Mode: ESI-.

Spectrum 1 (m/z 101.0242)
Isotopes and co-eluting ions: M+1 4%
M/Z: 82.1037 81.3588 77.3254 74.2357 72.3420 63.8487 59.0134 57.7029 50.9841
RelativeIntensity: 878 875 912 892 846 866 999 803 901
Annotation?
Composition C4H5O3-; not identified further. A better scan would help confirm this. Some main peaks are unassigned, so the spectrum may be mixed. Retention 14.9 min. CE 35.

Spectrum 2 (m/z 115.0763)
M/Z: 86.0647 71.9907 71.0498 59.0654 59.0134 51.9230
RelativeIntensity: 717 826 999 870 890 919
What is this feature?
Composition C6H11O2-; not identified further. Some main peaks are unassigned, so the spectrum may be mixed. The spectrum may be mixed. Retention 14.9 min. CE 35.

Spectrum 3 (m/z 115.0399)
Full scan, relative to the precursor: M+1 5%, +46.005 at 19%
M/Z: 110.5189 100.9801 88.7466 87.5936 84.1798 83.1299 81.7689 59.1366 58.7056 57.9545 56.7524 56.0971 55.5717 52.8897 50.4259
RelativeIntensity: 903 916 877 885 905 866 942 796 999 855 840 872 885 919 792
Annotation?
Tentative composition C5H7O3-. A better scan would help confirm this. Some main peaks are unassigned, so the spectrum may be mixed. Retention 14.9 min. CE 35.

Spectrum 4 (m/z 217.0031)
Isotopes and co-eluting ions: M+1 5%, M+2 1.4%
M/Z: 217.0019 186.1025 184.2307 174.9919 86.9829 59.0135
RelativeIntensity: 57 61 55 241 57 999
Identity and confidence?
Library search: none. Formula: undetermined. Mass differences fit C2H2O to 174.9919. Retention 14.8 min. CE 35.

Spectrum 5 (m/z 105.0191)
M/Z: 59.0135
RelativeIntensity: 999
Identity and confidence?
Composition C3H5O4-; not identified further. A better scan would help confirm this. Confidence 0.98. Retention 14.9 min. CE 35.
Peak assignments: 59.0135 C2H3O2- (CH2O2 lost)

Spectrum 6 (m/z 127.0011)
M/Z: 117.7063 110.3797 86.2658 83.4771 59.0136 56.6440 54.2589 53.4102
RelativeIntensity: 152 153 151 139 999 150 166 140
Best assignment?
Composition C3H4NaO4-; not identified further. Another ion of the same compound would help confirm this. Some main peaks are unassigned, so the spectrum may be mixed. Retention 14.9 min. CE 35.

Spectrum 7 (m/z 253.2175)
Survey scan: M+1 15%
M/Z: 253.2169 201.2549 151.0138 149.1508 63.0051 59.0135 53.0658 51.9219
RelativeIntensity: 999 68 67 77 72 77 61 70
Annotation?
Tentative composition C16H29O2-. Retention 14.9 min. CE 35.

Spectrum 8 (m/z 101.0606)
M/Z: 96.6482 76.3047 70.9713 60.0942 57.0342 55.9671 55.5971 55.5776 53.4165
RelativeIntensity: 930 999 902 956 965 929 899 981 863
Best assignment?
Composition C5H9O2-; not identified further. A better scan would help confirm this. Some main peaks are unassigned, so the spectrum may be mixed. The spectrum may be mixed. Retention 14.9 min. CE 35.

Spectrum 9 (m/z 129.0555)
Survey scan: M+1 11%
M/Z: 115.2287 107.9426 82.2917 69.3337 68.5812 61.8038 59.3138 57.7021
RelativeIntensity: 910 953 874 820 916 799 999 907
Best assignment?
Composition C6H9O3-; not identified further. A better scan would help confirm this. Some main peaks are unassigned, so the spectrum may be mixed. Retention 14.9 min. CE 35.

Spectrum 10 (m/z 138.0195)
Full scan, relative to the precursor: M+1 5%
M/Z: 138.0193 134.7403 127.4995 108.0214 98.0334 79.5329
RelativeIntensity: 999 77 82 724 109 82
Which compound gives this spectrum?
Composition C6H4NO3-; not identified further. A better scan would help confirm this. Retention 14.9 min. CE 35.

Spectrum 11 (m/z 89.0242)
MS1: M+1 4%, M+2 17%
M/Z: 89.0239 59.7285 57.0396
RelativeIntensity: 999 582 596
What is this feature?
Composition C3H5O3-; not identified further. Possibly formed in the source. Retention 14.9 min. CE 35.

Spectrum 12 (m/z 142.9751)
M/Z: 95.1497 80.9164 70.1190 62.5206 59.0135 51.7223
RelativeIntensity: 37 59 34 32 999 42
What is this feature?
Tentative composition C2H4ClO5-. Another ion of the same compound would help confirm this. Confidence 0.83. The spectrum may be mixed. Retention 14.9 min. CE 35.

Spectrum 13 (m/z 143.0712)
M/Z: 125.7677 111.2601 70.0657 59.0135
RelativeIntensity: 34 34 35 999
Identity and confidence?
C7H11O3-; most likely C7H12O3 as [M-H]-. No structure assigned. A better scan would help confirm this. Confidence 0.82. The spectrum may be mixed. Retention 14.8 min. CE 35.
Peak assignments: 59.0135 C2H3O2- (C5H8O lost)

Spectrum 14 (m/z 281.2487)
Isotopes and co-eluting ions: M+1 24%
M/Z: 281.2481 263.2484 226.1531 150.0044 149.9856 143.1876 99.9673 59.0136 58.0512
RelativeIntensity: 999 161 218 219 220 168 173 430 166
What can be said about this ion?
Tentative composition C18H33O2-. A better scan would help confirm this. Retention 14.9 min. CE 35.

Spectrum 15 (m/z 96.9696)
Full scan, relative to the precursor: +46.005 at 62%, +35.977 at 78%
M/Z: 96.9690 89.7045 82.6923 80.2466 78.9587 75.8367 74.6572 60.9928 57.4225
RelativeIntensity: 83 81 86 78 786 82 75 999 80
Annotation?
CH2ClO3-; most likely CH3ClO3 as [M-H]-. No structure assigned. A better scan would help confirm this. Confidence 0.79. Retention 14.9 min. CE 35.
Possible structures (probability): chloromethanetriol, OC(O)(O)Cl as [M-H]-, p=21%; Carbonic acid, O=C(O)O as [M+Cl]-, p=8%; other, p=71%
Peak assignments: 96.9690 CH2ClO3- precursor; 78.9587 CClO2- (H2O lost); 60.9928 CHO3- (HCl lost)

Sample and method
Species: Vibrio cholerae
Acquired on: Thermo Fusion Orbitrap
Sample: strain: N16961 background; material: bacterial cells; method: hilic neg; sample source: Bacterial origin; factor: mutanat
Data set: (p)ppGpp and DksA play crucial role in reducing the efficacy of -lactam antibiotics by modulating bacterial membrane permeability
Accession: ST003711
